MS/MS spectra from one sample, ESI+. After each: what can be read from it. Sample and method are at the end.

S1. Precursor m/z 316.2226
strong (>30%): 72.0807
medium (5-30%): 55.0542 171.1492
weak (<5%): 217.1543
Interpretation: [M+H]+ of C15H29N3O4; probably CC(C)C(N)C(=O)NC(C(=O)NC(C(=O)O)C(C)C)C(C)C or a near isomer. Class: Polypeptides. (p = 0.77). Observed at 216 s. Collision energy 50.
Structure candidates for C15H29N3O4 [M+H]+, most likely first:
CC(C)C(N)C(=O)NC(C(=O)NC(C(=O)O)C(C)C)C(C)C, p=0.77
not listed, p=0.23
Annotated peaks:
171.1492 C9H19N2O+ loss of C6H11NO3
72.0807 C4H10N+
55.0542 C4H7+

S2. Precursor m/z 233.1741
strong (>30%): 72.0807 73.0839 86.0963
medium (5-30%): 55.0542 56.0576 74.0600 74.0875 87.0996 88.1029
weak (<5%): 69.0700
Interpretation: Small ions: 86.0963 C5H12N+, 72.0807 C4H10N+, 55.0542 C4H7+. Formula: undetermined. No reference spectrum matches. Observed at 216 s. Collision energy 50.

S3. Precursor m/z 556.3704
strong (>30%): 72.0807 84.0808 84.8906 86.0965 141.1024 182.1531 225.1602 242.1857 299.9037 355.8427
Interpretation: Tentative composition C27H50N5O7+. This scan alone may not settle the call. (p = 0.69). Observed at 216 s. Collision energy 50.
Annotated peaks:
242.1857 C12H24N3O2+
225.1602 C12H21N2O2+
182.1531 C11H20NO+
141.1024 C7H13N2O+
86.0965 C5H12N+
84.0808 C5H10N+
72.0807 C4H10N+

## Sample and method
Source: Escherichia coli
Acquired on: Thermo Orbitrap Exploris 240
This injection: material: culture supernatant; strain: clinical isolate; dose: 4x MIC; time: 0 h
Project: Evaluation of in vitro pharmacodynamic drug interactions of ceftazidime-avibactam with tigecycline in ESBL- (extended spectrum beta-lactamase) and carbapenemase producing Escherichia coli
